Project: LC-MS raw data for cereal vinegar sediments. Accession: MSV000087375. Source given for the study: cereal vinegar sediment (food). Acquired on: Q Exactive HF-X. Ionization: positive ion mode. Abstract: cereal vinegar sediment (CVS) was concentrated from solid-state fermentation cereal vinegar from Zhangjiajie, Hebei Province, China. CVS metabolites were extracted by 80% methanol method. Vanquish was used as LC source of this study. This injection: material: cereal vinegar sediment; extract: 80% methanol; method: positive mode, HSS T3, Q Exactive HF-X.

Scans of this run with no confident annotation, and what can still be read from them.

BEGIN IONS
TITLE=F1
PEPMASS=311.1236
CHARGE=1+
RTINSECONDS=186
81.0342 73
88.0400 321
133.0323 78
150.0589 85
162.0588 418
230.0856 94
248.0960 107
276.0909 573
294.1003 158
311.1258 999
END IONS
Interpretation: By mass alone: 88.0400 C3H6NO2+, 81.0342 C5H5O+.

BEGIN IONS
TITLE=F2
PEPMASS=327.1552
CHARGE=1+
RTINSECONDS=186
70.0660 61 C4H8N+
97.0291 116 C5H5O2+
98.9849 112
136.0762 60 C8H10NO+
155.0109 111
234.9767 51
237.1242 86 C12H17N2O3+
309.1120 115
310.1310 75 C15H20NO6+
327.1565 999 C15H23N2O6+ precursor
END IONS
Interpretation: Best ion formula, uncertain: C15H23N2O6+.

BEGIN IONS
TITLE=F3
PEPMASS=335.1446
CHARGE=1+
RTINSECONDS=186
70.0660 78 C4H8N+
72.0816 89 C4H10N+
81.0340 59 C5H5O+
84.0451 54 C4H6NO+
97.0292 71 C5H5O2+
102.0556 83 C4H8NO2+
130.0502 57 C5H8NO3+
160.0974 999 C7H14NO3+
174.1132 290 C8H16NO3+
210.1128 120 C11H16NO3+
END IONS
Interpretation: Best ion formula, uncertain: C13H23N2O8+.

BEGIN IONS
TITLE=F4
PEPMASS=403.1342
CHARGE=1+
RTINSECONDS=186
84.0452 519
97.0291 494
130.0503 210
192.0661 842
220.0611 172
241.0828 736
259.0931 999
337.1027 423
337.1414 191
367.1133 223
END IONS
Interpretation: Neutral losses: C6H10O5 to 241.0828. Candidate ion formulas, none certain: C16H23N2O10+ (score 0.89, explains 95%). The first would be C16H22N2O10 as [M+H]+. Assuming C16H23N2O10+: peaks explained: 259.0931 C10H15N2O6+, 241.0828 C10H13N2O5+, 220.0611 C11H10NO4+, 192.0661 C10H10NO3+, 130.0503 C5H8NO3+, 97.0291 C5H5O2+, 84.0452 C4H6NO+.

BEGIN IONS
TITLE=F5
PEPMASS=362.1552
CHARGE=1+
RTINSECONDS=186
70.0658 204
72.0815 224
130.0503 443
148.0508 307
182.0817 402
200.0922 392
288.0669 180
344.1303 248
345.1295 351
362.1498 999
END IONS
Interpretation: Neutral losses: NH3 to 345.1295. By mass alone: 130.0503 C5H8NO3+, 72.0815 C4H10N+, 70.0658 C4H8N+.

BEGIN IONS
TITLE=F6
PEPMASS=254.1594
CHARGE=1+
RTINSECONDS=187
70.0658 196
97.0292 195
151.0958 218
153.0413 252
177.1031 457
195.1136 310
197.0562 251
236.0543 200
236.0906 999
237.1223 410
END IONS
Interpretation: Composition C10H24NO6+; not identified further. Another ion of the same compound would help confirm this.

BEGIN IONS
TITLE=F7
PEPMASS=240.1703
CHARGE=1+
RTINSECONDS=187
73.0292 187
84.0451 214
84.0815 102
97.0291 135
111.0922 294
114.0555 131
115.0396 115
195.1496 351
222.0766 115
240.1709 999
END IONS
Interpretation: Neutral losses: CH3NO to 195.1496. By mass alone: 114.0555 C5H8NO2+, 111.0922 C6H11N2+, 97.0291 C5H5O2+, 84.0815 C5H10N+, 84.0451 C4H6NO+, 73.0292 C3H5O2+. Candidate ion formulas, none certain: C12H22N3O2+ (score 0.33, explains 66%).

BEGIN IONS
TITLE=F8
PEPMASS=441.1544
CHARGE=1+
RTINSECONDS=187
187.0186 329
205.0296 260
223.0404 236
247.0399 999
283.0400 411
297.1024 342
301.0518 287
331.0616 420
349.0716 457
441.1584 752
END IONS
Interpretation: Not annotated.

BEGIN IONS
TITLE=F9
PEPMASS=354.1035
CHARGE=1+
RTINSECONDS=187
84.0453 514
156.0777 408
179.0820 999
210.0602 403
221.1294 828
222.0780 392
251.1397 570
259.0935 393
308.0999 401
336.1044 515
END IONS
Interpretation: Neutral losses: CH2O2 to 308.0999. By mass alone: 156.0777 C6H10N3O2+, 84.0453 C4H6NO+.

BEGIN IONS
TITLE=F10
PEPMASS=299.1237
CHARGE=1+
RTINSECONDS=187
70.0659 292 C4H8N+
97.0290 205 C5H5O2+
137.0462 618
170.0433 137
182.0950 187 C10H14O3+•
208.0615 348 C10H10NO4+
235.0691 183
236.0918 346
281.1175 277
299.1262 999 C13H19N2O6+ precursor
END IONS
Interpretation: Best ion formula, uncertain: C13H19N2O6+. Another ion of the same compound would help confirm this.

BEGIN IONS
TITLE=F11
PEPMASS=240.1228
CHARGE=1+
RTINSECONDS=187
73.0292 234 C3H5O2+
84.0451 268 C4H6NO+
84.0815 154 C5H10N+
97.0291 171 C5H5O2+
111.0922 478
114.0555 214 C5H8NO2+
115.0395 144 C5H7O3+
195.1497 538
222.0762 169
240.1236 999 C12H18NO4+ precursor
END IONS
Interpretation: Best ion formula, uncertain: C12H18NO4+.

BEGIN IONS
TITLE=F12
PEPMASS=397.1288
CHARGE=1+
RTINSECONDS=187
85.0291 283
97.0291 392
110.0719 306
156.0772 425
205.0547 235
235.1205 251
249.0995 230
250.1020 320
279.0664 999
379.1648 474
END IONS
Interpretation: By mass alone: 156.0772 C6H10N3O2+, 110.0719 C5H8N3+, 97.0291 C5H5O2+, 85.0291 C4H5O2+.

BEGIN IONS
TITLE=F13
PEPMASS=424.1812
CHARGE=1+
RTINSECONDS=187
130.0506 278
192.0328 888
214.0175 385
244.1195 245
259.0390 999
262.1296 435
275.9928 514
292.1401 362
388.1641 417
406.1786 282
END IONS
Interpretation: Best ion formula, uncertain: C17H30NO11+.

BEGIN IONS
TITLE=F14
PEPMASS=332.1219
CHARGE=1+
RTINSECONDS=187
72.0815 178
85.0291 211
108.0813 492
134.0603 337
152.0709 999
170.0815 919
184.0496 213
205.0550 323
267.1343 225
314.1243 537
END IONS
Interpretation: By mass alone: 108.0813 C7H10N+, 85.0291 C4H5O2+, 72.0815 C4H10N+.

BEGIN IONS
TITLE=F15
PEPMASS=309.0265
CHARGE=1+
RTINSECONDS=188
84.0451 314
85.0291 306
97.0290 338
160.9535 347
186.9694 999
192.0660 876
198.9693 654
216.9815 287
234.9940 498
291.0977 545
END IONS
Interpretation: By mass alone: 97.0290 C5H5O2+, 85.0291 C4H5O2+, 84.0451 C4H6NO+.

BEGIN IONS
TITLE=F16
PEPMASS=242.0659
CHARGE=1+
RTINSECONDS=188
69.0343 317 C4H5O+
81.0342 340 C5H5O+
85.0291 508 C4H5O2+
110.0720 354
112.0398 700 C5H6NO2+
154.0502 482 C7H8NO3+
156.0772 999
206.0816 190
224.0917 413
242.0676 978 C10H12NO6+ precursor
END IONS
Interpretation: Best ion formula, uncertain: C10H12NO6+. A better scan would help confirm this.
Structure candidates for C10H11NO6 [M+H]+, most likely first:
2,4-Dihydroxy-7,8-dimethoxy-2H-1,4-benzoxazin-3(4H)-one, COc1ccc2c(c1OC)OC(O)C(=O)N2O (0.12)
something else (0.88)

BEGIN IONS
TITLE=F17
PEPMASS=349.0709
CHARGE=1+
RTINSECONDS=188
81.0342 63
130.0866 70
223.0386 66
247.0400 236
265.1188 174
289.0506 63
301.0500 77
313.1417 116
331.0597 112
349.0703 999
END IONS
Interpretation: Neutral losses: C2H4O2 to 289.0506. By mass alone: 130.0866 C6H12NO2+, 81.0342 C5H5O+.

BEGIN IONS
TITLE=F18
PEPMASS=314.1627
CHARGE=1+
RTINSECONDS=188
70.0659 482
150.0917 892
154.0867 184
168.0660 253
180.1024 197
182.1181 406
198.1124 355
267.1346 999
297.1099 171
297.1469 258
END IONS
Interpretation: By mass alone: 154.0867 C8H12NO2+, 70.0659 C4H8N+.

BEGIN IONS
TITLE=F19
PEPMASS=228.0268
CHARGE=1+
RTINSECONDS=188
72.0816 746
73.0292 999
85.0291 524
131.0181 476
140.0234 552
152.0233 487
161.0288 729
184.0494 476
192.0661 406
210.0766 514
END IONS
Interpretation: Composition C7H11KNO5+; not identified further. Another ion of the same compound would help confirm this.

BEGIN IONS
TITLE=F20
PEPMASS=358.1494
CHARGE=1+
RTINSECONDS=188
70.0660 186 C4H8N+
85.0291 58 C4H5O2+
86.0606 58 C4H8NO+
97.0291 75 C5H5O2+
121.0292 46 C7H5O2+
196.0971 58 C10H14NO3+
197.1293 65
226.0847 159 C11H14O5+•
340.1428 155
358.1524 999 C16H24NO8+ precursor
END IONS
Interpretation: Best ion formula, uncertain: C16H24NO8+. A better scan would help confirm this.

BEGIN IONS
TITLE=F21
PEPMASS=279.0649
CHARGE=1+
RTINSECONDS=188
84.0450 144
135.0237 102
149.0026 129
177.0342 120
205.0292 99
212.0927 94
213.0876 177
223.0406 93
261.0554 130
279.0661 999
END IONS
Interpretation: Probably not a sample metabolite as such: calcium adduct ion, CaC11H15N2O4+.

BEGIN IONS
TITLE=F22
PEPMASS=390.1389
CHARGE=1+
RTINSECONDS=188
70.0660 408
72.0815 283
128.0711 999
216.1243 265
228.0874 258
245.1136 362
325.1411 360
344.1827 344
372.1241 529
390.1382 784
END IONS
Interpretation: Neutral losses: C6H10O5 to 228.0874. By mass alone: 128.0711 C6H10NO2+, 72.0815 C4H10N+, 70.0660 C4H8N+.

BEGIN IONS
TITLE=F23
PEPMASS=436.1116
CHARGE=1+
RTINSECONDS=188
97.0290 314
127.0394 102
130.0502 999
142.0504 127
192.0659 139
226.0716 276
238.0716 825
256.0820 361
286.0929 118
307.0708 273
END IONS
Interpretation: Neutral losses: C5H7NO3 to 307.0708. By mass alone: 142.0504 C6H8NO3+, 130.0502 C5H8NO3+, 127.0394 C6H7O3+, 97.0290 C5H5O2+. Candidate ion formulas, none certain: C13H26NO13S+ (score 0.16, explains 91%).

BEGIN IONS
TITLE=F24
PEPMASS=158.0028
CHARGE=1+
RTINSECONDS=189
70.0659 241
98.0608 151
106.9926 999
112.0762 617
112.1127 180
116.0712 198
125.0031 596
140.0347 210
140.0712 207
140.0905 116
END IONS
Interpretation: Unassigned.

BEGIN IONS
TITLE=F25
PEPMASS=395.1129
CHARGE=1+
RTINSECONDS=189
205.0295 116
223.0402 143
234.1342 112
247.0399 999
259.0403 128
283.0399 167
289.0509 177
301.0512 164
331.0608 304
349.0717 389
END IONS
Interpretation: Neutral losses: C2H6O to 349.0717. Candidate ion formulas, none certain: C14H23N2O9S+ (score 0.09, explains 97%).

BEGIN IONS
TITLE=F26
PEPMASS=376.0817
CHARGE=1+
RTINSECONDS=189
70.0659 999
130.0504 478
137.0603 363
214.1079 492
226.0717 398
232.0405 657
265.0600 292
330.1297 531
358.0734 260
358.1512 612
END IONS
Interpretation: Neutral losses: H2O to 358.0734. By mass alone: 130.0504 C5H8NO3+, 70.0659 C4H8N+.

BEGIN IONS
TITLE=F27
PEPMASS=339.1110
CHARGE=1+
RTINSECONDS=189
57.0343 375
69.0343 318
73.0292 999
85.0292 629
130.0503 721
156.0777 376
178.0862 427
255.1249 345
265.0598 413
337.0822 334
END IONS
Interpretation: By mass alone: 156.0777 C6H10N3O2+, 130.0503 C5H8NO3+, 85.0292 C4H5O2+, 73.0292 C3H5O2+, 69.0343 C4H5O+, 57.0343 C3H5O+.

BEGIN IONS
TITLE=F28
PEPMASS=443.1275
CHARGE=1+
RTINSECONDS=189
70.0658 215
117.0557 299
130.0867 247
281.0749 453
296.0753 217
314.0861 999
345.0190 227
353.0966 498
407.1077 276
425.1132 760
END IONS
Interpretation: Neutral losses: 2 H2O to 407.1077, C5H7NO3 to 314.0861, C6H10O5 to 281.0749. By mass alone: 130.0867 C6H12NO2+, 117.0557 C5H9O3+, 70.0658 C4H8N+.

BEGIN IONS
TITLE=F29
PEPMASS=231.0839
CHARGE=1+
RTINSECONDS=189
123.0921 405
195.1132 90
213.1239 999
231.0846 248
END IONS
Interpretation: Composition C8H16NaO6+; not identified further. Another ion of the same compound would help confirm this. Some main peaks are unassigned, so the spectrum may be mixed.

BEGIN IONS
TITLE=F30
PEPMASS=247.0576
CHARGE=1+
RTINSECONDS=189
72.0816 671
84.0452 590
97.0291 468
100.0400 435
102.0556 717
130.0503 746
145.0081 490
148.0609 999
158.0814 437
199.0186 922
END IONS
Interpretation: By mass alone: 130.0503 C5H8NO3+, 102.0556 C4H8NO2+, 100.0400 C4H6NO2+, 97.0291 C5H5O2+, 84.0452 C4H6NO+.

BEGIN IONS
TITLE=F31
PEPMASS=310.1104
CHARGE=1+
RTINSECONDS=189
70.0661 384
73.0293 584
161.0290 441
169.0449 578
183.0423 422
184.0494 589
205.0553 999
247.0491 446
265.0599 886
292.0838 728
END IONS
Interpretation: Probably not a sample metabolite as such: calcium adduct ion, CaC11H25NO4Cl+.

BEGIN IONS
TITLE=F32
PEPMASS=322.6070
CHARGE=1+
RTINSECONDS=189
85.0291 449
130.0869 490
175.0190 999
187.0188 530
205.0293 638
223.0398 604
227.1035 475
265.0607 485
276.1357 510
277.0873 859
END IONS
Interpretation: By mass alone: 85.0291 C4H5O2+.

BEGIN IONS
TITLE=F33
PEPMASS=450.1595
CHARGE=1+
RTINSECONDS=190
85.0292 174 C4H5O2+
97.0292 57 C5H5O2+
108.0450 175 C6H6NO+
126.0555 999 C6H8NO2+
127.0395 70 C6H7O3+
145.0499 100 C6H9O4+
146.0813 47 C6H12NO3+
288.1081 91 C12H18NO7+
432.1502 45
450.1648 72 C18H28NO12+ precursor
END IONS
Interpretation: Ion C18H28NO12+, likely [M+H]+ of C18H27NO12; structure open.

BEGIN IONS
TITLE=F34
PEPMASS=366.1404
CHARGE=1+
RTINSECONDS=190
84.0450 159 C4H6NO+
85.0293 142 C4H5O2+
97.0290 137 C5H5O2+
127.0393 120 C6H7O3+
138.0556 122 C7H8NO2+
164.0710 129 C9H10NO2+
192.0660 999 C10H10NO3+
234.0992 140 C9H16NO6+
244.1188 115 C11H18NO5+
348.1261 206
END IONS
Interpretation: Ion C14H24NO10+, likely [M+H]+ of C14H23NO10; structure open.
